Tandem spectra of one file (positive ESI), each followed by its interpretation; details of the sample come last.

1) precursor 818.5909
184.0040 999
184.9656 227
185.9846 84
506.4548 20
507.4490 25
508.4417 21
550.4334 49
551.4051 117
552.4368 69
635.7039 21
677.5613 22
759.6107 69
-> Tentative composition C44H85NO10P+. This scan alone may not settle the call. Eluted at 3296 s.

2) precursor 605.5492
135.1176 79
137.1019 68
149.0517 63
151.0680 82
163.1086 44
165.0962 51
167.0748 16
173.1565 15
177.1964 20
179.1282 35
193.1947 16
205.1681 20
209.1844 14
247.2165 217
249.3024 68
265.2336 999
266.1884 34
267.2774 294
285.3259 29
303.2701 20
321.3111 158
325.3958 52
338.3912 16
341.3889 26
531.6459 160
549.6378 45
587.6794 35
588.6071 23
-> Tentative composition C39H73O4+. Some main peaks are unassigned, so the spectrum may be mixed. Eluted at 3229 s.

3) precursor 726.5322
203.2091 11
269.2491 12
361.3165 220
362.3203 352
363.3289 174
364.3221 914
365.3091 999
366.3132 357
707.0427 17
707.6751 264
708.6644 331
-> Composition C41H75NO7P+; not identified further. Class: Glycerophospholipids. What was isolated is the M+2 isotope of that ion. (p = 0.94). Eluted at 3319 s.

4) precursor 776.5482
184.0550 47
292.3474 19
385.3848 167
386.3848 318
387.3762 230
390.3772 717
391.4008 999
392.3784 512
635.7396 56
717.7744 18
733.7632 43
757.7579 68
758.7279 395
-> Tentative composition C45H77NO7P+. What was isolated is the M+2 isotope of that ion. Eluted at 3308 s.

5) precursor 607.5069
91.0538 167 C7H7+
93.0695 318 C7H9+
95.0853 610 C7H11+
96.0885 44
97.0646 249 C6H9O+
97.1010 255 C7H13+
105.0697 126 C8H9+
107.0853 248 C8H11+
109.1010 359 C8H13+
111.1167 92 C8H15+
117.0700 74 C9H9+
119.0855 93 C9H11+
121.1011 350 C9H13+
123.1167 147 C9H15+
131.0855 133 C10H11+
133.0860 68
133.1011 84 C10H13+
135.1168 280 C10H15+
137.1324 48 C10H17+
143.0856 49 C11H11+
145.1011 81 C11H13+
149.1325 102 C11H17+
159.1169 54 C12H15+
266.2556 44
279.2680 999 C19H35O+
309.2213 48 C22H29O+
495.2634 43
607.5027 293 C41H67O3+ (precursor)
-> Tentative composition C41H67O3+. Eluted at 3285 s.

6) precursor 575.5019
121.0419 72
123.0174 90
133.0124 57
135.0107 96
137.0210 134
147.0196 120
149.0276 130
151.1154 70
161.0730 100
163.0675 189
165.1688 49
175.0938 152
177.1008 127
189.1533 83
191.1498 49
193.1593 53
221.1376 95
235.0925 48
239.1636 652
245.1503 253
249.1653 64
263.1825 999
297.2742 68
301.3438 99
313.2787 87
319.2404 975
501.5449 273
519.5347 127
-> Composition C37H67O4+; not identified further. This scan alone may not settle the call. Some main peaks are unassigned, so the spectrum may be mixed. Eluted at 3228 s.

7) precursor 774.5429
184.0191 55
185.0127 10
292.3052 21
385.3398 335
388.3829 17
390.3373 999 C25H44NO2+
508.3616 15
520.4173 19
633.6234 42
756.6513 135
-> Composition C45H77NO7P+; not identified further. Class: Glycerophospholipids. This scan alone may not settle the call. (p = 0.97). Eluted at 3300 s.

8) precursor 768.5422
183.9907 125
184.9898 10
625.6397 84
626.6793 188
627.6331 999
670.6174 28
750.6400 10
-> Tentative composition C43H77NO8P+. What was isolated is the M+2 isotope of that ion. Eluted at 3240 s.

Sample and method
Organism or sample type: Papio anubis
Acquired on: LTQ Orbitrap Velos (Thermo Scientific)
Study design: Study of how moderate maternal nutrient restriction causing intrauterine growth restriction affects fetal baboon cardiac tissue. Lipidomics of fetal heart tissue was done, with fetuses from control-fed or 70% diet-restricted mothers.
Sample: material: fetal cardiac tissue
Data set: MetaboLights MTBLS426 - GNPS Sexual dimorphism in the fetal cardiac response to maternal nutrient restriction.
